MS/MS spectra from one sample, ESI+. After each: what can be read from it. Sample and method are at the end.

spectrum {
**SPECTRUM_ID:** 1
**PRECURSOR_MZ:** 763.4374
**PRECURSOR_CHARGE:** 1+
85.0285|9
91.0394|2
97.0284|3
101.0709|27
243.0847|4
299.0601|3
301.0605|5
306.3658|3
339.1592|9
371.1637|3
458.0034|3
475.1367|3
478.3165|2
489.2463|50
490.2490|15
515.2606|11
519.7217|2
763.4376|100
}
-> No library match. No formula scored well. Small ions: 101.0709 C4H9N2O+, 85.0285 C4H5O2+. RT = 681 s

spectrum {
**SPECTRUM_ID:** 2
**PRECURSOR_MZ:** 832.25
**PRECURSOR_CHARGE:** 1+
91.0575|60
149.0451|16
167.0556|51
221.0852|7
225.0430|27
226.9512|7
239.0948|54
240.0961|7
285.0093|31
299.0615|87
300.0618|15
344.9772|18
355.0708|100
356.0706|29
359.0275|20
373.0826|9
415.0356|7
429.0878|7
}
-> Likely siloxane background ion. RT = 728 s

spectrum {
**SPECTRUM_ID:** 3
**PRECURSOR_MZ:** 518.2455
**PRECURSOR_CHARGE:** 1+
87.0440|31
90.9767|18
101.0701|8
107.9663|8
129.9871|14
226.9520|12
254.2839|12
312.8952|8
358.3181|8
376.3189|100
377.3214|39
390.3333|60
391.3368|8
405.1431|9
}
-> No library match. No formula scored well. Small ions: 101.0701 C4H9N2O+, 87.0440 C4H7O2+. RT = 730 s

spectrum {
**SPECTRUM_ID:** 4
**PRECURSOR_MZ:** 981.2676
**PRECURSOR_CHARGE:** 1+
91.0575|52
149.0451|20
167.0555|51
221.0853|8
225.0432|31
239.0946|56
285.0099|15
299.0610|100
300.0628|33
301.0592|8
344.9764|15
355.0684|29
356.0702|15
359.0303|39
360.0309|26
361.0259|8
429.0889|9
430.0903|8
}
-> Likely siloxane background ion. RT = 706 s

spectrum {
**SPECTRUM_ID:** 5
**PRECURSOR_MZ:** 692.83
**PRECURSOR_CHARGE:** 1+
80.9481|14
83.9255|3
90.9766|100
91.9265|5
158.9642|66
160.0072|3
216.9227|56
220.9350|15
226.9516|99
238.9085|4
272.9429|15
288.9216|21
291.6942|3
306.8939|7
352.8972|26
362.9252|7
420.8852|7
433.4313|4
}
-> Likely inorganic or metal-containing ion. RT = 785 s

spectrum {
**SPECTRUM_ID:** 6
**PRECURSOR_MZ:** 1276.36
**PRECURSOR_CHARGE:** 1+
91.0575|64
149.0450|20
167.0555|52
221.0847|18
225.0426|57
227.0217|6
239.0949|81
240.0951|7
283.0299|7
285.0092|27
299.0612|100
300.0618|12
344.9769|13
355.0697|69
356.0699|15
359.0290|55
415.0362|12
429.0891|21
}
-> Likely siloxane background ion. RT = 699 s

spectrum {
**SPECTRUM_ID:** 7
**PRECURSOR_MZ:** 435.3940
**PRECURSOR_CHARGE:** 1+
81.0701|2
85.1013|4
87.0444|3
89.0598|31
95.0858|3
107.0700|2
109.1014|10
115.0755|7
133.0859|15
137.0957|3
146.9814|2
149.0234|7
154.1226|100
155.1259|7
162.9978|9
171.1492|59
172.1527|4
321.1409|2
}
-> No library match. No formula scored well. Small ions: 109.1014 C8H13+, 89.0598 C4H9O2+. Commonly read as 89.0598 (polyethylene glycol unit), though other structures fit. RT = 680 s

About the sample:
Source given for the study: environmental samples
Acquired on: Q Exactive
Preparation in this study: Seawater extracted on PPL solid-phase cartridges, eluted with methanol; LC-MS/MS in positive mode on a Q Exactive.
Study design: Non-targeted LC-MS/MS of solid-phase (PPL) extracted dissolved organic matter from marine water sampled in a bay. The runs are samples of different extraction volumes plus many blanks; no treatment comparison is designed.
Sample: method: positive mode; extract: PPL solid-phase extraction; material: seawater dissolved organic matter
Title: Marine DOM Hawaii K-Bay Survey
Keywords: DOM, K-Bay, Hawaii, Environmental Metabolomics
